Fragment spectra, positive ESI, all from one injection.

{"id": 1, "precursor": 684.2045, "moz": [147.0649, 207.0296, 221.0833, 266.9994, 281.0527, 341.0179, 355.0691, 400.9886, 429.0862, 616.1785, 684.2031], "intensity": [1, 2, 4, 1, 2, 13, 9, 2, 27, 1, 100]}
Reads as siloxane background ion. Estimated probability 0.95. tR 488 s.

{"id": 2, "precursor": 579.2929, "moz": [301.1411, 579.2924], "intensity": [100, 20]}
Best ion formula, uncertain: C32H44NaO8+. Estimated probability 0.64. tR 488 s.

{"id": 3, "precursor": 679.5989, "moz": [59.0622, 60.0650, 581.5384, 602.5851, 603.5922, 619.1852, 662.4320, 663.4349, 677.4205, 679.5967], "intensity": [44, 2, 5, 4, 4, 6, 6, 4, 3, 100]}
Ion formula C41H79N2O5+; adduct and structure open. Another ion of the same compound would help confirm this. tR 489 s.

{"id": 4, "precursor": 548.5062, "moz": [107.0487, 149.0587, 163.1082, 167.0691, 205.1218, 419.3492, 475.4129, 531.4730, 548.5032], "intensity": [11, 29, 3, 17, 3, 80, 100, 13, 72], "assignment": ["C7H7O+", "C9H9O2+", "", "C9H11O3+", "", "C27H47O3+", "C31H55O3+ loss of C4H11N", "C35H63O3+ loss of NH3", "precursor"]}
Likely Irganox 1076, CCCCCCCCCCCCCCCCCCOC(=O)CCc1cc(C(C)(C)C)c(O)c(C(C)(C)C)c1 or a close isomer (C35H62O3, [M+NH4]+). Class: Fatty Acyls. Estimated probability 0.77. tR 496 s.
Ranked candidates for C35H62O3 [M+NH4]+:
- Irganox 1076, CCCCCCCCCCCCCCCCCCOC(=O)CCc1cc(C(C)(C)C)c(O)c(C(C)(C)C)c1 77%
- octadecyl 3-(2,3-ditert-butyl-4-hydroxyphenyl)propanoate, CCCCCCCCCCCCCCCCCCOC(=O)CCc1ccc(O)c(C(C)(C)C)c1C(C)(C)C 3%
- other 20%

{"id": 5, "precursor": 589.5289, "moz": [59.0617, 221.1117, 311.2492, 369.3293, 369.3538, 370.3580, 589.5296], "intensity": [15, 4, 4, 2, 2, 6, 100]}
Best ion formula, uncertain: C37H69N2O3+. Another ion of the same compound would help confirm this. tR 496 s.

{"id": 6, "precursor": 608.5952, "moz": [236.2354, 238.2514, 250.2556, 264.2767, 268.2625, 572.5786, 590.5870, 591.6116, 608.5952], "intensity": [9, 3, 23, 3, 4, 4, 100, 4, 41], "assignment": ["C16H30N+", "", "", "", "C17H34NO+", "C39H74NO+ loss of 2 H2O", "C39H76NO2+ loss of H2O", "", "precursor"]}
Tentatively the lipid Cer 39:1;O2 (C39H77NO3, [M+H]+). Estimated probability 0.60. tR 501 s.

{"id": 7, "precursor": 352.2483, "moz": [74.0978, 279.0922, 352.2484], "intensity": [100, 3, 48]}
Best ion formula, uncertain: C20H34NO4+. This spectrum alone may not be enough to confirm it. tR 504 s.

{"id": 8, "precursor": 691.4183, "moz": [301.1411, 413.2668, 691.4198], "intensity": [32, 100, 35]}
Best ion formula, uncertain: C40H60NaO8+. A better scan would help confirm this. Estimated probability 0.72. tR 505 s.
Ranked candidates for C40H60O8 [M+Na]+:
- CCC(C)C(=O)c1c(O)c(CC=C(C)C)c(O)c(C(CCCCC(C)C)c2c(O)c(CC=C(C)C)c(O)c(C(O)C(C)CC)c2O)c1O (in silico) 11%
- other 89%

{"id": 9, "precursor": 529.4597, "moz": [59.0599, 139.1217, 147.0424, 165.0544, 203.1048, 219.1823, 221.1167, 251.1269, 259.1682, 277.1827, 301.1407, 473.4037, 529.4598], "intensity": [1, 2, 8, 15, 8, 1, 19, 1, 25, 4, 3, 10, 100], "assignment": ["", "", "", "C9H9O3+", "", "", "C13H17O3+", "", "C17H23O2+", "", "", "", "precursor"]}
[M+H]+ of C35H60O3; a weak lead is CCCCCCCCCCCCCCCCCCOC(=O)C=Cc1cc(C(C)(C)C)c(O)c(C(C)(C)C)c1 or something close to it. A better scan would help confirm this. Estimated probability 0.59. tR 506 s.
Ranked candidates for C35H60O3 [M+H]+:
- CCCCCCCCCCCCCCCCCCOC(=O)C=Cc1cc(C(C)(C)C)c(O)c(C(C)(C)C)c1 59%
- other 41%

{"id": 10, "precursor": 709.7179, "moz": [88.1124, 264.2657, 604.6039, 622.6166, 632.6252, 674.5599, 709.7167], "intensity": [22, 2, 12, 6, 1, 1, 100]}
Low-mass fragments fit 88.1124 C5H14N+. Tentative formulas, best first: C45H93N2O3+ (47% of fragment height). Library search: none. tR 513 s.

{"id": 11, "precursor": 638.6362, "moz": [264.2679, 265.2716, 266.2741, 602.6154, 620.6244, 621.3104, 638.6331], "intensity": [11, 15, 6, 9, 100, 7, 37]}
Ion formula C41H82NO3+; adduct and structure open. What was isolated is the M+2 isotope of that ion. tR 525 s.

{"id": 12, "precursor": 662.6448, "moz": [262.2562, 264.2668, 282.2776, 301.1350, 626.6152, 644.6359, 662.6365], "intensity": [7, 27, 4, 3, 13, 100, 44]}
Losses from the precursor: H2O to 644.6359. Tentative formulas, best first: C43H84NO3+ (49% of fragment height). Top candidate: [M+H]+ of C43H83NO3. If C43H84NO3+: fragments: 644.6359 C43H82NO2+, 282.2776 C18H36NO+, 264.2668 C18H34N+. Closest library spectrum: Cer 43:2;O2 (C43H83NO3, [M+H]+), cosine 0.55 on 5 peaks; too weak to name it. tR 527 s.

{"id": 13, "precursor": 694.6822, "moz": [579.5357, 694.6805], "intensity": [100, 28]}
Reads as inorganic or metal-containing ion. Estimated probability 0.80. tR 527 s.

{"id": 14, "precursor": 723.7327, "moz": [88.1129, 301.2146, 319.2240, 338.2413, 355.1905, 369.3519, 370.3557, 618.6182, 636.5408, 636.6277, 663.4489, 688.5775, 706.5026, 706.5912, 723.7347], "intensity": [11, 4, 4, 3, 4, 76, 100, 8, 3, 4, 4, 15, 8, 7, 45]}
Low-mass fragments fit 88.1129 C5H14N+. Tentative formulas, best first: C46H95N2O3+ (57% of fragment height). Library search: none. tR 527 s.

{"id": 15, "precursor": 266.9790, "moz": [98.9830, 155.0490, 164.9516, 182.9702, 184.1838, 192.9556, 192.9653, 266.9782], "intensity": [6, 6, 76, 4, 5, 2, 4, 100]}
Reads as inorganic or metal-containing ion. Estimated probability 0.80. tR 534 s.

{"id": 16, "precursor": 699.4937, "moz": [120.9657, 369.3510, 370.3591, 522.1361, 579.5373, 601.5166, 639.1490, 639.1736, 657.2162, 664.6299, 672.6233, 697.3927, 699.4945], "intensity": [1, 1, 1, 1, 14, 21, 2, 1, 1, 1, 1, 1, 100], "assignment": ["", "", "", "", "", "C37H70NaO4+ loss of H3PO4", "", "", "", "", "", "", "precursor"]}
Tentatively the lipid PA 34:0 (C37H73O8P, [M+Na]+). This spectrum alone may not be enough to confirm it. Estimated probability 0.65. tR 536 s.

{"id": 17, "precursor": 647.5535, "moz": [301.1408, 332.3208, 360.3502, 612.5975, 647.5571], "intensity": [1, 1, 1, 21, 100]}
Best ion formula, uncertain: C39H76NaO5+. tR 538 s.

{"id": 18, "precursor": 445.3696, "moz": [69.0717, 95.0856, 137.0586, 139.0745, 139.1117, 161.0914, 165.0870, 167.1109, 177.0896, 179.1015, 185.1169, 186.1182, 203.1326, 219.1358, 263.1989, 277.2099, 289.2799, 301.1330, 307.2991, 316.2515, 333.2617, 385.3447, 399.3621, 403.3594, 417.3720, 427.3543, 428.3781, 445.3656], "intensity": [2, 2, 2, 4, 2, 2, 3, 2, 2, 2, 7, 4, 2, 2, 2, 2, 2, 3, 8, 2, 3, 7, 4, 7, 11, 10, 16, 100], "assignment": ["", "C7H11+", "C8H9O2+", "C8H11O2+", "C9H15O+", "", "", "", "C11H13O2+", "", "C10H17O3+", "", "", "", "C17H27O2+", "", "", "", "C21H39O+", "", "", "C27H45O+ loss of C2H4O2", "C28H47O+ loss of CH2O2", "", "C28H49O2+ loss of CO", "C29H47O2+ loss of H2O", "", "precursor"]}
Best ion formula, uncertain: C29H49O3+. This spectrum alone may not be enough to confirm it. Estimated probability 0.60. tR 547 s.

{"id": 19, "precursor": 730.6152, "moz": [327.2343, 367.3362, 369.3516, 695.5778, 730.6136], "intensity": [4, 10, 100, 21, 44], "assignment": ["", "C27H43+", "C27H45+", "C49H75O2+ loss of H2O + NH3", "precursor"]}
Likely the lipid CE 22:6;O (C49H76O3, [M+NH4]+). Estimated probability 0.85. tR 554 s.

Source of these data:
Source: Mus musculus
Sample metadata: material: plasma; time: 16 weeks of age; treatment: control diet; strain: C57BL/6
Dataset: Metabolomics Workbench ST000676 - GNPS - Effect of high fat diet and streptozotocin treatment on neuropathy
